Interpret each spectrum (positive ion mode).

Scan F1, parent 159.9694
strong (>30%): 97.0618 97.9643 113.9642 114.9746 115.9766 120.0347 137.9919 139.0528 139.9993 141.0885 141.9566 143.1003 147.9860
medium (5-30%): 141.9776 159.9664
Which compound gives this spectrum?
Tentative composition C4H2NO4S+. The call may need more than this one scan. Some main peaks are unassigned, so the spectrum may be mixed. tR 1.2 min.

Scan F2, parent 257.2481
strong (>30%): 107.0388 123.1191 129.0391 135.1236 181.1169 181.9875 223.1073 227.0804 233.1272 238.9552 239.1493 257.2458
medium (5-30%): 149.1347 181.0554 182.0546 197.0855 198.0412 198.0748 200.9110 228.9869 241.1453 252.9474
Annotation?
Tentative composition C16H33O2+. A better scan would help confirm this. Some main peaks are unassigned, so the spectrum may be mixed. tR 1.2 min.

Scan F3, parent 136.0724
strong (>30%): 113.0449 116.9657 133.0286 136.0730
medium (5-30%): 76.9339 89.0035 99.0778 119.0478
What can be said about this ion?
Tentative composition C6H11NNaO+. Another ion of the same compound would help confirm this. Some main peaks are unassigned, so the spectrum may be mixed. tR 1.2 min.

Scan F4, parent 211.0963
strong (>30%): 105.0337 [C7H5O+] 149.0600 [C9H9O2+ (C2H6O2 lost)]
medium (5-30%): 84.9628 93.0686 [C7H9+] 98.9612 106.0357 109.0663 [C7H9O+] 125.9869 139.0412 141.1663 149.0916 150.0641 170.0145 184.1181 184.1531 187.1275 187.9961 194.0162 194.9478 199.1312 207.1388 211.1003
What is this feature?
C11H15O4+; most likely C11H14O4 as [M+H]+. No structure assigned. (p = 0.78). tR 1.4 min.
Possible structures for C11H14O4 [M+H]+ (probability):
- 2-(2-Hydroxyethoxy)ethyl benzoate, O=C(OCCOCCO)c1ccccc1: 0.13
- none of these: 0.87

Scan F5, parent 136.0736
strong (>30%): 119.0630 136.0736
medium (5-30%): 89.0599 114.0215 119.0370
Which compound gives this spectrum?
Tentative composition C6H11NNaO+. Another ion of the same compound would help confirm this. tR 1.3 min.

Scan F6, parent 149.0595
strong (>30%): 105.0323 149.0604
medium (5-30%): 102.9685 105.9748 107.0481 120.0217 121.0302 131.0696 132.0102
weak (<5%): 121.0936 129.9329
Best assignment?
Tentative composition C9H9O2+. Possibly formed in the source. tR 1.4 min.

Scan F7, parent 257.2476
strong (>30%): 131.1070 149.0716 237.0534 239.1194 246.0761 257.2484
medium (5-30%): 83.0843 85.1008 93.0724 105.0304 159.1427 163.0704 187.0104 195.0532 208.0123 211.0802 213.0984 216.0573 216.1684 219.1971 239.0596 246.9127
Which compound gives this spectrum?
Tentative composition C16H33O2+. A better scan would help confirm this. Some main peaks are unassigned, so the spectrum may be mixed. tR 1.4 min.

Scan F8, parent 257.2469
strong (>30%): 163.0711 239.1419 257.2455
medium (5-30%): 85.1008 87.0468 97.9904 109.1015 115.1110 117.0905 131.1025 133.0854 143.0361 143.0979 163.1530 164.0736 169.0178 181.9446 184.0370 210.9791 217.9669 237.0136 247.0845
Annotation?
Tentative composition C16H33O2+. A better scan would help confirm this. Some main peaks are unassigned, so the spectrum may be mixed. tR 1.2 min.

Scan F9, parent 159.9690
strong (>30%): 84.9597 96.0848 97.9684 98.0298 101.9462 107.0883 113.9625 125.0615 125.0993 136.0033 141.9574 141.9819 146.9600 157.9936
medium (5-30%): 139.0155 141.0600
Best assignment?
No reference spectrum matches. No formula scored well. Mass differences fit H2O to 141.9574, CH2O2 to 113.9625. tR 1.2 min.

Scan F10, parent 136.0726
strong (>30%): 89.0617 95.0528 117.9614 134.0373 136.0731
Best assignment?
Tentative composition C6H11NNaO+. Another ion of the same compound would help confirm this. Some main peaks are unassigned, so the spectrum may be mixed. tR 1.5 min.

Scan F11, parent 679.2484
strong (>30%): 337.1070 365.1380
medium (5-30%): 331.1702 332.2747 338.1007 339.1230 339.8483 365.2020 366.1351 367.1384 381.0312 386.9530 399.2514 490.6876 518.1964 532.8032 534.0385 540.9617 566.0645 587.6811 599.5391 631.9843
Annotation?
Tentative composition C35H35N8O5S+. (p = 0.57). tR 1.5 min.
Possible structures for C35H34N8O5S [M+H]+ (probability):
- [C-]#[N+]C(=Cc1cc2c(s1)-c1ccc(N(C)CCOC(=O)NCc3ccc(COc4nc(N)nc5nc[nH]c45)cc3)cc1C2(C)C)C(=O)OC: 0.20
- COC(=O)C(C#N)=Cc1cc2c(s1)-c1ccc(N(C)CCOC(=O)NCc3ccc(COc4nc(N)nc5nc[nH]c45)cc3)cc1C2(C)C: 0.05
- none of these: 0.75

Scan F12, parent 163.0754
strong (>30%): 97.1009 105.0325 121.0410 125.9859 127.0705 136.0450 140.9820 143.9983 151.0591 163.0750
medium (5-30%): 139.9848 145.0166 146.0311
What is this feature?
Tentative composition C10H11O2+. Possibly formed in the source. Some main peaks are unassigned, so the spectrum may be mixed. tR 1.5 min.

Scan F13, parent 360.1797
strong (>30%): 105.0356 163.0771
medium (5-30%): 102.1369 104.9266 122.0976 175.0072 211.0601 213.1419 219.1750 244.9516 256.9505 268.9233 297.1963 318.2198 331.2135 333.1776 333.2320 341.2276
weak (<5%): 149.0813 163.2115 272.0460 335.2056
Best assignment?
Composition C20H26NO5+; not identified further. A better scan would help confirm this. Some main peaks are unassigned, so the spectrum may be mixed. tR 1.6 min.

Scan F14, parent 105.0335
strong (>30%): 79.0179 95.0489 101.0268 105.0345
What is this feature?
Tentative composition C7H5O+. tR 1.2 min.

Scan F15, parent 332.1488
strong (>30%): 149.0598 [C9H9O2+]
medium (5-30%): 105.0333 [C7H5O+] 115.0855 149.0820 [C6H13O4+] 150.0611 151.0688 151.0957 [C6H15O4+] 173.0925 203.8952 205.0067 226.9577 246.7816 250.0594 267.0129 274.0732 [C14H12NO5+ (C4H10 lost)] 282.0746 290.0354 293.0295 295.1913 304.0874 313.0699 315.1136
Annotation?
Tentative composition C18H22NO5+. (p = 0.59). tR 1.5 min.
Possible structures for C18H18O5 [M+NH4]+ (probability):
- Diethylene glycol dibenzoate, O=C(OCCOCCOC(=O)c1ccccc1)c1ccccc1: 0.30
- none of these: 0.70

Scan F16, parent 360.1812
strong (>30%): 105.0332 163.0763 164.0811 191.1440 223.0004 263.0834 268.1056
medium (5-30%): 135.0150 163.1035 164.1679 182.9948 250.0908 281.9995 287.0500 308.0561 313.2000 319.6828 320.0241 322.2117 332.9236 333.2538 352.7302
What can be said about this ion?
Tentative composition C20H26NO5+. Some main peaks are unassigned, so the spectrum may be mixed. tR 1.6 min.

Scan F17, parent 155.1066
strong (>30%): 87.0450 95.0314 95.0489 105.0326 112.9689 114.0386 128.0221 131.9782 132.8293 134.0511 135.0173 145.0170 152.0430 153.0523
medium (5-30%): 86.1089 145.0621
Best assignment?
Tentative composition C9H15O2+. A better scan would help confirm this. Some main peaks are unassigned, so the spectrum may be mixed. tR 1.2 min.

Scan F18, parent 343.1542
strong (>30%): 105.0334 [C7H5O+] 163.0754 [C10H11O2+]
medium (5-30%): 106.0396 139.0271 150.9833 164.0778 180.0189 200.9167 215.0591 216.0136 226.0182 246.9815 248.9288 254.8356 257.1418 263.0899 [C14H15O5+ (C6H8 lost)] 275.0911 [C15H15O5+ (C5H8 lost)] 281.1888 287.0466 291.0725 324.2312 341.2684
What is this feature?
Likely Di(propylene glycol) dibenzoate, CC(COCC(C)OC(=O)c1ccccc1)OC(=O)c1ccccc1 or a close isomer (C20H22O5, [M+H]+). (p = 0.74). tR 1.5 min.
Possible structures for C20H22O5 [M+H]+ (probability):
- Di(propylene glycol) dibenzoate, CC(COCC(C)OC(=O)c1ccccc1)OC(=O)c1ccccc1: 0.43
- 3-(3-benzoyloxypropoxy)propyl benzoate, O=C(OCCCOCCCOC(=O)c1ccccc1)c1ccccc1: 0.06
- 2-(2-benzoyloxypropoxy)propyl benzoate, CC(COC(=O)c1ccccc1)OCC(C)OC(=O)c1ccccc1: 0.06
- none of these: 0.45

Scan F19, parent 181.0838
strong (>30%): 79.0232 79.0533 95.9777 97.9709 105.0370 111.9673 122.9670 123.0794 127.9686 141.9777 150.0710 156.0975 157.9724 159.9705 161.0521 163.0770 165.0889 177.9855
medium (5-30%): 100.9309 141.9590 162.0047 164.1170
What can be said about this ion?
Composition C8H14NaO3+; not identified further. Another ion of the same compound would help confirm this. Some main peaks are unassigned, so the spectrum may be mixed. tR 1.3 min.

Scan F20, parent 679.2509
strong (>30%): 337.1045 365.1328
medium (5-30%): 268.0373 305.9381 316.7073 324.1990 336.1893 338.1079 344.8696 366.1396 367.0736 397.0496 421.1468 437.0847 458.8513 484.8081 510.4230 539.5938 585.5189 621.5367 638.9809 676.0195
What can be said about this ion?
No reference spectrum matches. Tentative formulas, best first: C33H44O13P+ (score 0.08, explains 65%). tR 1.5 min.

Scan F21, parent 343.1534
strong (>30%): 163.0750 [C10H11O2+]
medium (5-30%): 105.0351 [C7H5O+] 106.0374 106.0927 164.0851 192.1129 205.1520 235.9468 237.1240 315.0395 325.2596 341.2668
weak (<5%): 215.9347 258.9432 264.0680 300.1135 301.0580 303.1555 305.9069 319.8358 322.0761 323.2297
Best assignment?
Likely Di(propylene glycol) dibenzoate, CC(COCC(C)OC(=O)c1ccccc1)OC(=O)c1ccccc1 or a close isomer (C20H22O5, [M+H]+). (p = 0.74). tR 1.4 min.
Possible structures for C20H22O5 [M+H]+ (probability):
- Di(propylene glycol) dibenzoate, CC(COCC(C)OC(=O)c1ccccc1)OC(=O)c1ccccc1: 0.43
- 2-(2-benzoyloxypropoxy)propyl benzoate, CC(COC(=O)c1ccccc1)OCC(C)OC(=O)c1ccccc1: 0.05
- none of these: 0.52

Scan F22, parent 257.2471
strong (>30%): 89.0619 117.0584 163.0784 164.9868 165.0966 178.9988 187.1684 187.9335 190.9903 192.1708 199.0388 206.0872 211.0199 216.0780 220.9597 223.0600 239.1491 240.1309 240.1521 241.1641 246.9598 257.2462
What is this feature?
Tentative composition C16H33O2+. A better scan would help confirm this. Some main peaks are unassigned, so the spectrum may be mixed. tR 1.3 min.

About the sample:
Organism: Homo sapiens
Instrument: maXis (Bruker Daltonics maXis series)
Preparation in this study: Stool swab extraction in 96-well plates; C18 reversed-phase LC-MS/MS, positive mode, maXis QTOF.
This injection: material: human stool
Data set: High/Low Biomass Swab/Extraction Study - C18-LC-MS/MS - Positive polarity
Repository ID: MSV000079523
